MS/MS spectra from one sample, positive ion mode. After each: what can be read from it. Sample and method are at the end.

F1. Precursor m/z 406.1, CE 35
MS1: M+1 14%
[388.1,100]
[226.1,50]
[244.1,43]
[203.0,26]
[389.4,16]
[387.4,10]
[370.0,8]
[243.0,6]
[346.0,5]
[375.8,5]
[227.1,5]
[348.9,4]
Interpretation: Ion formula probably C14H25NNaO11+. This spectrum alone may not be enough to confirm it. Elutes at 7.2 min.

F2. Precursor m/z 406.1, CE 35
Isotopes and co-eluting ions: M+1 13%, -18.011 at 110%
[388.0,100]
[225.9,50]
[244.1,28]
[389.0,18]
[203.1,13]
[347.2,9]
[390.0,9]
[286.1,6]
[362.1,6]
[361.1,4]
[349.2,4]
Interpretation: Ion formula probably C14H25NNaO11+. This spectrum alone may not be enough to confirm it. Elutes at 7.4 min.

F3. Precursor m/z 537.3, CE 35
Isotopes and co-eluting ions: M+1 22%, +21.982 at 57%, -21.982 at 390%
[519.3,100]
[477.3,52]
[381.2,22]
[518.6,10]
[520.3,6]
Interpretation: Ion formula probably C33H46O4P+. This spectrum alone may not be enough to confirm it. Elutes at 19.4 min.

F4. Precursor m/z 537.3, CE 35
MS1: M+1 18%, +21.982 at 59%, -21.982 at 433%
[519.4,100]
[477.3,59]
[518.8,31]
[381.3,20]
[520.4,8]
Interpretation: Ion formula probably C33H46O4P+. This spectrum alone may not be enough to confirm it. Elutes at 20.9 min.

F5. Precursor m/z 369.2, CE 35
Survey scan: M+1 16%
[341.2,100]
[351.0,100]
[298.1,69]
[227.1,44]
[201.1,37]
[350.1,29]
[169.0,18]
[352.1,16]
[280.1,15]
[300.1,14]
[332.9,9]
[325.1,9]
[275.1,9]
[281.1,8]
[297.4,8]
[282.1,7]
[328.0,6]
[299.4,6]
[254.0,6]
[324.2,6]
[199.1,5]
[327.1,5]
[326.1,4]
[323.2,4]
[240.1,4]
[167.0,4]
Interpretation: Ion formula probably C16H25N4O6+. This spectrum alone may not be enough to confirm it. Elutes at 23.4 min.

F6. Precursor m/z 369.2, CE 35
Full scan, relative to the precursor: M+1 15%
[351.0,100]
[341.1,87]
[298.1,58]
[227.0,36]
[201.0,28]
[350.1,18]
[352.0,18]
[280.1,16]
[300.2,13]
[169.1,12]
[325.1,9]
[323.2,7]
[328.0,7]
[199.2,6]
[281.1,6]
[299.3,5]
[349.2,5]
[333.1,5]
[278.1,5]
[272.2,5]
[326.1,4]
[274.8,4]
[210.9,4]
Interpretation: Ion formula probably C16H25N4O6+. This spectrum alone may not be enough to confirm it. Elutes at 23.5 min.

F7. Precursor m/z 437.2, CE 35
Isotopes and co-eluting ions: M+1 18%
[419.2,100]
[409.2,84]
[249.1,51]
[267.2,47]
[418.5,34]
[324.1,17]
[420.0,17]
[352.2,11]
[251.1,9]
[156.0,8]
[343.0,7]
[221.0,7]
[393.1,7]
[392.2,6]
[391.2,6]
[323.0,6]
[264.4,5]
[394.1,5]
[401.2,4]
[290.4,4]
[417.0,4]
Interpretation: Ion formula probably C21H34NaO8+. This spectrum alone may not be enough to confirm it. Elutes at 36.0 min.

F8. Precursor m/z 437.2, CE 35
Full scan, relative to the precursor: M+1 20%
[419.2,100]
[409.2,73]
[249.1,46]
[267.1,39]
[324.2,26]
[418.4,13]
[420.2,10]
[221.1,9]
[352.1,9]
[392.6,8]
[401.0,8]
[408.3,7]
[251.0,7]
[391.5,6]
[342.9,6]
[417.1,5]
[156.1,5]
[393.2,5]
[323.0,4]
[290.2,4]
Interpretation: Ion formula probably C21H34NaO8+. This spectrum alone may not be enough to confirm it. Elutes at 36.2 min.

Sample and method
Source: Homo sapiens
MS platform: Thermo LTQ XL
Study design: In-gel proteomic characterization of pooled exercise-induced sweat to deepen coverage of the sweat protein content. Pooled sweat was separated on two SDS-PAGE gels with different loading (peptide-based vs protein-based), and gel slices were analysed.
Sample metadata: material: sweat; treatment: exercise on treadmill; method: gel loaded with 175ug_Peptide; fraction: gel slice 8
Study: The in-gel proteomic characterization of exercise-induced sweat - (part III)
